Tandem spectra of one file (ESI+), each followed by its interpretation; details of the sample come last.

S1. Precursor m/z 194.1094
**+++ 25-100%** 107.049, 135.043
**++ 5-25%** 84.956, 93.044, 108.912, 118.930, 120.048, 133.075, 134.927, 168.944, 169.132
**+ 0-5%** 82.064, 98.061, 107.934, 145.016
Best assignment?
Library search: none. Formula: undetermined. tR 197 s.

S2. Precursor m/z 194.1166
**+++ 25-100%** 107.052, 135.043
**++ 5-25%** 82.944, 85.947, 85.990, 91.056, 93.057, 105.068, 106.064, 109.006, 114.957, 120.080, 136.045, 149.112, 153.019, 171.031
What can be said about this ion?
Ion formula C11H16NO2+; adduct and structure open. A better scan would help confirm this. tR 174 s.
Assigned peaks: 135.043: C8H7O2+ (loss of C3H9N)

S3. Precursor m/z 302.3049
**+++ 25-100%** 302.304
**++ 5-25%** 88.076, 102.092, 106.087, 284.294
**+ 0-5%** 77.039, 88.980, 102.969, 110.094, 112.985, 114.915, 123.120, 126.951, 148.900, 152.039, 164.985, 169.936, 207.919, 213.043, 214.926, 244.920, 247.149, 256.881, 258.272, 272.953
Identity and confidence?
Ion C18H40NO2+, likely [M+H]+ of C18H39NO2; structure open. tR 301 s.
Ranked candidates: stearic acid, CCCCCCCCCCCCCCCCCC(=O)O as [M+NH4]+, p=0.17 | 2,2'-(Tetradecylimino)diethanol, CCCCCCCCCCCCCCN(CCO)CCO as [M+H]+, p=0.05 | something else, p=0.78
Assigned peaks: 302.304: precursor | 284.294: C18H38NO+ (loss of H2O) | 106.087: C4H12NO2+ | 102.092: C5H12NO+ | 88.076: C4H10NO+

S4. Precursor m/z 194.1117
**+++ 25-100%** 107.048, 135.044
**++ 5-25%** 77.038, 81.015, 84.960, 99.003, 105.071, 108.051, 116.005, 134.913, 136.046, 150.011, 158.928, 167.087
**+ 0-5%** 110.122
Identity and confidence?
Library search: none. Formula: undetermined. tR 247 s.

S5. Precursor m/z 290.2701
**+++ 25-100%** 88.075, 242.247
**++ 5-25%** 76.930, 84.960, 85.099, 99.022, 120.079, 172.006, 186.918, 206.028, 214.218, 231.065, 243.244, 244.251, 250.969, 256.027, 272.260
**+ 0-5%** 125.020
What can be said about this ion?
Ion formula C16H36NO3+; adduct and structure open. A better scan would help confirm this. tR 263 s.
Assigned peaks: 242.247: C15H32NO+ (loss of CH4O2) | 88.075: C4H10NO+

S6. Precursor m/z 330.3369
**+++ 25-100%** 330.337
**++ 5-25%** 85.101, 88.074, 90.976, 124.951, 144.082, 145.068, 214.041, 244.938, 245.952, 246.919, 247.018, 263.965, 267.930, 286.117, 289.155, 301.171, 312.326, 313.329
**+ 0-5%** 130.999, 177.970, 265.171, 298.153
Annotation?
Tentative composition C20H44NO2+. tR 342 s.

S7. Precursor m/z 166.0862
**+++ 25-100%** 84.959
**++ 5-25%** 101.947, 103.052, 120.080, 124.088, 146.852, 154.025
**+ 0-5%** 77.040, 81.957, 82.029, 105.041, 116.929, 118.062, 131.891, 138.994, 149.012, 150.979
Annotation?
Tentative composition C9H12NO2+. Much of the strong signal is not assigned to this ion. tR 222 s.

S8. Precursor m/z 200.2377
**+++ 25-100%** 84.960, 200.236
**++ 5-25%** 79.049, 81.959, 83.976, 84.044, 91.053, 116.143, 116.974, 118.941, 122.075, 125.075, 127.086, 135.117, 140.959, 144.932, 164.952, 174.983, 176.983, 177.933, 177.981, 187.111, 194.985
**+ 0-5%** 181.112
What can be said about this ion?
Tentative composition C13H30N+. A better scan would help confirm this. tR 227 s.

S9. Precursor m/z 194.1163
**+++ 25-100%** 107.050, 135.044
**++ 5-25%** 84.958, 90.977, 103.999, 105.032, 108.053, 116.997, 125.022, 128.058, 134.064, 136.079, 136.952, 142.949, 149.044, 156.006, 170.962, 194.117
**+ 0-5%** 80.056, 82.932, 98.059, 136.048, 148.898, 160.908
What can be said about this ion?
Ion formula C11H16NO2+; adduct and structure open. A better scan would help confirm this. tR 206 s.
Assigned peaks: 194.117: precursor | 135.044: C8H7O2+ (loss of C3H9N) | 107.050: C7H7O+ (loss of C4H9NO) | 98.059: C5H8NO+ (loss of C6H8O)

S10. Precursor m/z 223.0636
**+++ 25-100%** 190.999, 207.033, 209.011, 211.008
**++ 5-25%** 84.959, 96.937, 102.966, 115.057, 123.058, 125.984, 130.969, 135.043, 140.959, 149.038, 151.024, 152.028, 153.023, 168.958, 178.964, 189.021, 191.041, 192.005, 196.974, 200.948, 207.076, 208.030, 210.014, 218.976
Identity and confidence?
Tentative composition C9H19S3+. A better scan would help confirm this. Much of the strong signal is not assigned to this ion. tR 267 s.

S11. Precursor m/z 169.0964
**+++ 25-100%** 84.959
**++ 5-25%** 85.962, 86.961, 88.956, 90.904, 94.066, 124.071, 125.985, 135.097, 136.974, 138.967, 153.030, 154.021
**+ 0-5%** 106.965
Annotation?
Tentative composition C8H13N2O2+. A better scan would help confirm this. Much of the strong signal is not assigned to this ion. tR 183 s.

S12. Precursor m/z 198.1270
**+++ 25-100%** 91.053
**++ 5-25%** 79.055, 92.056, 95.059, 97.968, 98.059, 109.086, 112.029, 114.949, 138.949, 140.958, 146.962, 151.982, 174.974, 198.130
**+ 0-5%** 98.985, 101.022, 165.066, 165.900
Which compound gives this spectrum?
Ion formula C14H16N+; adduct and structure open. A better scan would help confirm this. tR 156 s.
Assigned peaks: 91.053: C7H7+ | 79.055: C6H7+

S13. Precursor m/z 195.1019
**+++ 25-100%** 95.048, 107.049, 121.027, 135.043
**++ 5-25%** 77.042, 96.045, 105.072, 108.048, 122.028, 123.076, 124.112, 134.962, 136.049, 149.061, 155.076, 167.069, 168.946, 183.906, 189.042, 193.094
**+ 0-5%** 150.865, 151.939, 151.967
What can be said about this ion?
Ion C11H15O3+, likely [M+H]+ of C11H14O3; structure open. A better scan would help confirm this. tR 325 s.
Assigned peaks: 135.043: C8H7O2+ (loss of C3H8O) | 107.049: C7H7O+ (loss of C4H8O2) | 95.048: C6H7O+

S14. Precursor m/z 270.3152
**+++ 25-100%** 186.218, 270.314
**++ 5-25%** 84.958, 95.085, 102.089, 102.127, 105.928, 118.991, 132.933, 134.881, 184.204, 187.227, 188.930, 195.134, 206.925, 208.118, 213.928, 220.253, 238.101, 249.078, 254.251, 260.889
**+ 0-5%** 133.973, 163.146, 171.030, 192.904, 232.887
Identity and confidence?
Tentative composition C18H40N+. tR 309 s.

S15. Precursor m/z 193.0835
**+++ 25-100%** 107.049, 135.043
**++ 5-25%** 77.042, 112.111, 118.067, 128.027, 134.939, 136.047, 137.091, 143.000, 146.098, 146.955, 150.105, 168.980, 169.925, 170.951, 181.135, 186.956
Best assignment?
Tentative composition C9H14NaO3+. A better scan would help confirm this. tR 152 s.

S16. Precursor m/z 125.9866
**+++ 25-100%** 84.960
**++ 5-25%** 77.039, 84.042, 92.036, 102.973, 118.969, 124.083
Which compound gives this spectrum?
Reads as calcium adduct ion (CaC3H4NO2+). tR 262 s.

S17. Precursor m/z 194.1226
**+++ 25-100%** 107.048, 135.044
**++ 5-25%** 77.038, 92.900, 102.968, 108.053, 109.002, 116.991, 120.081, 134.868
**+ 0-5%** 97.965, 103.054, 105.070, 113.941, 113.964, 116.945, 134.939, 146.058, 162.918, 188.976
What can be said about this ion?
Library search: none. Formula: undetermined. tR 192 s.

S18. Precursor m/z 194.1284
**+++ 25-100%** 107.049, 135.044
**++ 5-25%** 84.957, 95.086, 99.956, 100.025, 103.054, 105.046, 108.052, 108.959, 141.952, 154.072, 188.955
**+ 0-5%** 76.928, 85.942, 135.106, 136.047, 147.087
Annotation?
Tentative composition C10H16N3O+. The call may need more than this one scan. tR 354 s.

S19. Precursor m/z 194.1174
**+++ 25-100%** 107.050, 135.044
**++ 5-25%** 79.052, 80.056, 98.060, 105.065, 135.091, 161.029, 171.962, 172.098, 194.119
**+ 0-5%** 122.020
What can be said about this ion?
Ion formula C11H16NO2+; adduct and structure open. A better scan would help confirm this. tR 246 s.
Ranked candidates for C11H16NO2 [M]+: (4-carboxyphenyl)methyl-trimethylazanium, C[N+](C)(C)Cc1ccc(C(=O)O)cc1, p=0.30 | something else, p=0.70
Assigned peaks: 194.119: precursor | 135.044: C8H7O2+ (loss of C3H9N) | 98.060: C5H8NO+ (loss of C6H8O)

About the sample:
Instrument: maXis
This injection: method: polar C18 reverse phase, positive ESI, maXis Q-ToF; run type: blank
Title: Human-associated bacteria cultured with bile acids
